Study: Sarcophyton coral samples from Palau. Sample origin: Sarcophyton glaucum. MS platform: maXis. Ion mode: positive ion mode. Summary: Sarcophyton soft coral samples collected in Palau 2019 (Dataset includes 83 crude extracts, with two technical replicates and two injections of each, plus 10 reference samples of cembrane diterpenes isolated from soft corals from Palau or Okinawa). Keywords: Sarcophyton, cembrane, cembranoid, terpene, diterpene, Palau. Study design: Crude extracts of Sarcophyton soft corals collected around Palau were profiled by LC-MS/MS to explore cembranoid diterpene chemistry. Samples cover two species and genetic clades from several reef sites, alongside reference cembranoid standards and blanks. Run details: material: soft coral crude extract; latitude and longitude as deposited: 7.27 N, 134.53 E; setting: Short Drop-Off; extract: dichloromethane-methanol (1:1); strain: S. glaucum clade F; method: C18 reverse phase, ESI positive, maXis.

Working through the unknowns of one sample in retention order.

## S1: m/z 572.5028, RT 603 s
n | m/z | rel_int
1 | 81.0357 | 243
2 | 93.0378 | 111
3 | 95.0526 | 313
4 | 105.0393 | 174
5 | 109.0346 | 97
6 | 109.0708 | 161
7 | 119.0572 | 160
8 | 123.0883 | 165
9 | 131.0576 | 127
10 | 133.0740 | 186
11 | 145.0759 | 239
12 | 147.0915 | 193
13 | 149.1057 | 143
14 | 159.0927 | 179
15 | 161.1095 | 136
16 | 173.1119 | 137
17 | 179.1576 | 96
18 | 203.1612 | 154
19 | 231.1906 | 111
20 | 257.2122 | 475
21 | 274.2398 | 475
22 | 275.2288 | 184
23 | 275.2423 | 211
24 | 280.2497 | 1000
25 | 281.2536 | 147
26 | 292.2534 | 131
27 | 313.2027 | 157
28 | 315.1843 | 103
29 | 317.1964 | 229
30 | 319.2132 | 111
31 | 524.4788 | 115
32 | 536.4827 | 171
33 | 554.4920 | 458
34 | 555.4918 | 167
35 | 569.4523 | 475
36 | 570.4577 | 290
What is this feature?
Neutral losses: H2O to 554.4920. Small ions: 147.0915 C9H11N2+, 145.0759 C9H9N2+.

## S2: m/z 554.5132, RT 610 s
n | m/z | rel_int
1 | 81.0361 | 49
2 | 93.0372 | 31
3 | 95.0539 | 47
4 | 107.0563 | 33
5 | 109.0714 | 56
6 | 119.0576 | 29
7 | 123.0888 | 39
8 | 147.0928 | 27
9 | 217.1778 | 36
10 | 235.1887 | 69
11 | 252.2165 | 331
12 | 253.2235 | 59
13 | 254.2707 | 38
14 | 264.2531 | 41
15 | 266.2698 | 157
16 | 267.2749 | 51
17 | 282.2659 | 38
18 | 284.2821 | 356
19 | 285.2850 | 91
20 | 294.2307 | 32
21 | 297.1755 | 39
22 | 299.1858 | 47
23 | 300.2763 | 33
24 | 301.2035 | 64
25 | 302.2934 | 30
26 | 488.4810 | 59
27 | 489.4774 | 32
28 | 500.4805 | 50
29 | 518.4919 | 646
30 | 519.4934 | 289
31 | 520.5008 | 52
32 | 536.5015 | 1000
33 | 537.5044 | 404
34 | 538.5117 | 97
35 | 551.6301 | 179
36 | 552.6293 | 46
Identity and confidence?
Neutral losses: H2O to 536.5015, 2 H2O to 518.4919.

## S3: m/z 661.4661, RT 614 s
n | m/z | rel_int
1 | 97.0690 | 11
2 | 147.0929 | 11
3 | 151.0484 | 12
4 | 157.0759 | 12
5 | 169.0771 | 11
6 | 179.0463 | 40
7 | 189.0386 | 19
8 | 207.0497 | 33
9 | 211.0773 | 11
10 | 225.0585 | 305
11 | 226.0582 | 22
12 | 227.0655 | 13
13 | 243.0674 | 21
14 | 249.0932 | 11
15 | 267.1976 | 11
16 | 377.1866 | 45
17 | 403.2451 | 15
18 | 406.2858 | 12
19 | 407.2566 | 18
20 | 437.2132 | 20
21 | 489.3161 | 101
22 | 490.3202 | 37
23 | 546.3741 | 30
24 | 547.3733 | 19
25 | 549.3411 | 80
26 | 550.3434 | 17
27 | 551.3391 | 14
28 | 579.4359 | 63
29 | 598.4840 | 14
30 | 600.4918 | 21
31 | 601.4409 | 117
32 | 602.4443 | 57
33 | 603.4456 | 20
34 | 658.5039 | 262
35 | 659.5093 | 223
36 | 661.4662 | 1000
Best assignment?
Tentative composition C37H66NaO8+.

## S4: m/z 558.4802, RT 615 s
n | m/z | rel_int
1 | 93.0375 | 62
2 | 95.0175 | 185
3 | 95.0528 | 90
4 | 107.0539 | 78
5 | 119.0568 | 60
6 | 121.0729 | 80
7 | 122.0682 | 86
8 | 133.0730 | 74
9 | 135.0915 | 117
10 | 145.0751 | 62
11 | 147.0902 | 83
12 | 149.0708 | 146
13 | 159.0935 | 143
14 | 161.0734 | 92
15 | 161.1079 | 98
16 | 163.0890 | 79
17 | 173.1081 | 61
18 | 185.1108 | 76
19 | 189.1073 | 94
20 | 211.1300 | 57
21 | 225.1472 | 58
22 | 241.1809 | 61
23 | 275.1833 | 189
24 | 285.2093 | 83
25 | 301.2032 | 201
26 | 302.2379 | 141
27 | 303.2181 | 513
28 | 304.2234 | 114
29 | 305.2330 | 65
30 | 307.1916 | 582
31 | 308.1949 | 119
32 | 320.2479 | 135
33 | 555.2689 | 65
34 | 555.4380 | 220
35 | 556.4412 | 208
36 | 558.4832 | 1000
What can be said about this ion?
Small ions: 135.0915 C8H11N2+.

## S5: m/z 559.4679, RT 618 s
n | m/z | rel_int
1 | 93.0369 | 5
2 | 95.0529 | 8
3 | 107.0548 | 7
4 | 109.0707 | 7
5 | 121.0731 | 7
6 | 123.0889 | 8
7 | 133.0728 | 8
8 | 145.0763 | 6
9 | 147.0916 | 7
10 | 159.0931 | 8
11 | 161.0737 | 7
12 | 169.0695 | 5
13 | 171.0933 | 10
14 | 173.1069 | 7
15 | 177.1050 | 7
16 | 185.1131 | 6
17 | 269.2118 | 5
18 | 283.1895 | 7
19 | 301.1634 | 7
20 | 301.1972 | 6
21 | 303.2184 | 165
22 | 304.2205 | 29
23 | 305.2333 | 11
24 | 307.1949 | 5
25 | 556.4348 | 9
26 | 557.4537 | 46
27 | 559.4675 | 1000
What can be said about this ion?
Candidate ion formulas, none certain: C31H63N2O6+ (score 0.09, explains 54%).

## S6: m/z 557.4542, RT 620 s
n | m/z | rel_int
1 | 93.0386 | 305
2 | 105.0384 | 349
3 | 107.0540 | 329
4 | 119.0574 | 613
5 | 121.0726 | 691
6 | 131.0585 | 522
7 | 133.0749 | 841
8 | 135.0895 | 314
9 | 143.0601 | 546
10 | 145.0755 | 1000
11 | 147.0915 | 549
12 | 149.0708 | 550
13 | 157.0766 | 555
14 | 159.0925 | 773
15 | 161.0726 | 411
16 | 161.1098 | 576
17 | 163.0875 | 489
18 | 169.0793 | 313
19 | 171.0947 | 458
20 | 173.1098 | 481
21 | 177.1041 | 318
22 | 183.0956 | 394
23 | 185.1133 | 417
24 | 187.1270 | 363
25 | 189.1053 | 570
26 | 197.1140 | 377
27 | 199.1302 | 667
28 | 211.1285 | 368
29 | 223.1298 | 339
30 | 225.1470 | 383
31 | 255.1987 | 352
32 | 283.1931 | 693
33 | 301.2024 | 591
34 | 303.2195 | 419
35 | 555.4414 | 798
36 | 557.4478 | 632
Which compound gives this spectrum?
Small ions: 157.0766 C10H9N2+, 147.0915 C9H11N2+, 145.0755 C9H9N2+.

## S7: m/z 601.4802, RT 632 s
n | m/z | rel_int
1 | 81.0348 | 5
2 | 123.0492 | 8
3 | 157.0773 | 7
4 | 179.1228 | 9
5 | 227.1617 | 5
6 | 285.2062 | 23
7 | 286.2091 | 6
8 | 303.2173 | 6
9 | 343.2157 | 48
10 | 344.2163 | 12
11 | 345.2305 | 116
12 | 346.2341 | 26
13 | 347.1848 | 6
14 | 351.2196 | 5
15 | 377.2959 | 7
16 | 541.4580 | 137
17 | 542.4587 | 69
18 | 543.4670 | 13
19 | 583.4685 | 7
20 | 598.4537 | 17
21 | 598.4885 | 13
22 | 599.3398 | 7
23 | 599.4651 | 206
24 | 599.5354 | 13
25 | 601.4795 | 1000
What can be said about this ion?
Neutral losses: C2H4O2 to 541.4580. Candidate ion formulas, none certain: C33H65N2O7+ (score 0.76, explains 44%). Top candidate: [M+H]+ of C33H64N2O7. If C33H65N2O7+: assigned ions: 541.4580 C31H61N2O5+, 285.2062 C16H29O4+.

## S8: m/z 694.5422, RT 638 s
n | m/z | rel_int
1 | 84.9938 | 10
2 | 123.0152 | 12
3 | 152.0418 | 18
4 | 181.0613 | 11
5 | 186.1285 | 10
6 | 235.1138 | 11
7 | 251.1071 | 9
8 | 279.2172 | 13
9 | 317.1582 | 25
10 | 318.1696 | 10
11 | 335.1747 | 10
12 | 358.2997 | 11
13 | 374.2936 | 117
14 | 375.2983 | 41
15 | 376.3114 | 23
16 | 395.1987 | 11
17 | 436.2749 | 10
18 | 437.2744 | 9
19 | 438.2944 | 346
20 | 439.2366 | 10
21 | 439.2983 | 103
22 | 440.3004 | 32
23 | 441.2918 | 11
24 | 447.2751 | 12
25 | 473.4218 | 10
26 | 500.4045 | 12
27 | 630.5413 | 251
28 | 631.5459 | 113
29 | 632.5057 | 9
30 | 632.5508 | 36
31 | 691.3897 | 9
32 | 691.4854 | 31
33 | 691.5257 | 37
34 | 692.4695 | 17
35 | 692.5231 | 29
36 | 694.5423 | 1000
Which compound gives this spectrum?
Likely inorganic or metal-containing ion. This scan alone may not settle the call. Confidence 0.58.

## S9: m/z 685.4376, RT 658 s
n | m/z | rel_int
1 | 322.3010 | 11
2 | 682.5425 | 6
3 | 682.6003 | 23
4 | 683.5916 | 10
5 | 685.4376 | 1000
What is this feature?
Composition C42H63NaO4P+; not identified further. Another ion of the same compound would help confirm this.

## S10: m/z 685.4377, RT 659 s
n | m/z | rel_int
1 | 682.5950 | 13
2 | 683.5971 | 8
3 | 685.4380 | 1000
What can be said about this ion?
Composition C42H63NaO4P+; not identified further. Another ion of the same compound would help confirm this.

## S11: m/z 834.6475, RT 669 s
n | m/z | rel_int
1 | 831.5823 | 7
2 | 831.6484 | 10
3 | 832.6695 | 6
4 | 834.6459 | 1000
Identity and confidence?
Tentative composition C47H89NNaO9+. Another ion of the same compound would help confirm this.

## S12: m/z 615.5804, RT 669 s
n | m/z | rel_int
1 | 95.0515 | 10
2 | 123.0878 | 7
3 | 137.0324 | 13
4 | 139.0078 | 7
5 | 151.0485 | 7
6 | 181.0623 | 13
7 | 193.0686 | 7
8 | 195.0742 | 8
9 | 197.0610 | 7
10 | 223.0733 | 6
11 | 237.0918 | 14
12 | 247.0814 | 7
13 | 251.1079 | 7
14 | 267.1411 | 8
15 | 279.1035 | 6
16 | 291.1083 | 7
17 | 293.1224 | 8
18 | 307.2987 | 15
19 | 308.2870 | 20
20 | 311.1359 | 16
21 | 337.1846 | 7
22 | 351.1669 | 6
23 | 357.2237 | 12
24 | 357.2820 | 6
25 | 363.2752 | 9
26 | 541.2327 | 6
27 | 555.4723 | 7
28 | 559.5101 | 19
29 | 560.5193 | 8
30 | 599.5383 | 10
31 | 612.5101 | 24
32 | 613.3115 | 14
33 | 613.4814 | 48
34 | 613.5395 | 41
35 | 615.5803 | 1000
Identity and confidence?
Likely inorganic or metal-containing ion. This scan alone may not settle the call. Confidence 0.78.

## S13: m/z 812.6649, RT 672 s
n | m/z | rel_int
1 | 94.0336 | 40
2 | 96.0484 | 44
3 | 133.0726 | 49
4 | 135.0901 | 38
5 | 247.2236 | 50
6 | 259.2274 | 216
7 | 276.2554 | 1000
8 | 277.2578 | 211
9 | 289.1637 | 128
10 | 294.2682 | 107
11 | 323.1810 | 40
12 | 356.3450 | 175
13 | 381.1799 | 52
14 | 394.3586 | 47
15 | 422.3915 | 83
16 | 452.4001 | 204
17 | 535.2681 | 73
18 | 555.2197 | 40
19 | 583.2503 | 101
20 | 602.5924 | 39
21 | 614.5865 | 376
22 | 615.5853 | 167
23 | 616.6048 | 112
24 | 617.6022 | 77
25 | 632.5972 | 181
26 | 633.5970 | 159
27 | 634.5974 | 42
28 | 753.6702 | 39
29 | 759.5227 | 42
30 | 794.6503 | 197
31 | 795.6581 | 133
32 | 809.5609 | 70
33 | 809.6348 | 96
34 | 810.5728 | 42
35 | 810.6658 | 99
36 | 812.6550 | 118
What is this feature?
Peaks explained: 794.6503 C47H88NO8+, 632.5972 C41H78NO3+, 614.5865 C41H76NO2+, 259.2274 C15H31O3+. Tentative composition C47H90NO9+. Confidence 0.75.

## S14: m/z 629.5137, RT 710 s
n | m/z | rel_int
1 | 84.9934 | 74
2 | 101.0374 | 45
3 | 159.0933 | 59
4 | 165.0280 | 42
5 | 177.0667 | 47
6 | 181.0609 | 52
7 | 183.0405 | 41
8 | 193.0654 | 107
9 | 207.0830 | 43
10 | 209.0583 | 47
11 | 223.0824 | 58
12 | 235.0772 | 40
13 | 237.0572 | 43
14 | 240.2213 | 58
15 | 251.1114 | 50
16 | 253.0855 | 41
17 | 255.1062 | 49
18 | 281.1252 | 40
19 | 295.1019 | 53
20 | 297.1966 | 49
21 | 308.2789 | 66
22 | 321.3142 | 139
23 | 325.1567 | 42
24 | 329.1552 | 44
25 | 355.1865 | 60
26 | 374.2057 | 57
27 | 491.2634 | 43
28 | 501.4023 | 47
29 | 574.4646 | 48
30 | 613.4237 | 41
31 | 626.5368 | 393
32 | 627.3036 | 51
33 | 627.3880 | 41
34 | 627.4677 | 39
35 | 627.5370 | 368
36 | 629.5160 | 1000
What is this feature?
Likely inorganic or metal-containing ion. This scan alone may not settle the call. Confidence 0.78.

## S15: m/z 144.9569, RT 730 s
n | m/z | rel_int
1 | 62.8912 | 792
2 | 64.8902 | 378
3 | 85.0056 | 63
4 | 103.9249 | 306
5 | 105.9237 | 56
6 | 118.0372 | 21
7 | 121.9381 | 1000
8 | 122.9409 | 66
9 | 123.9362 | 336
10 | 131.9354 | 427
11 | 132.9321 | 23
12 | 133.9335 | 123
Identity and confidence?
Likely inorganic or metal-containing ion. Confidence 0.80.

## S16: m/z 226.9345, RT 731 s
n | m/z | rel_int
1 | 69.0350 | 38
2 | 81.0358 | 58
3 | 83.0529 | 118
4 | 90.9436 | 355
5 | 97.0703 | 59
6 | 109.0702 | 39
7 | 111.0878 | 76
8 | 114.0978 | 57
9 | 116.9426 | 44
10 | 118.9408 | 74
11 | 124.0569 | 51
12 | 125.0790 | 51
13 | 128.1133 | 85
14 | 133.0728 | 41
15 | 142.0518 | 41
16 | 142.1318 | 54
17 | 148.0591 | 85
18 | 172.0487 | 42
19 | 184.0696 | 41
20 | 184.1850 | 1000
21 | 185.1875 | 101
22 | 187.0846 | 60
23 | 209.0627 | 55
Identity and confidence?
Likely inorganic or metal-containing ion. This scan alone may not settle the call. Confidence 0.75.
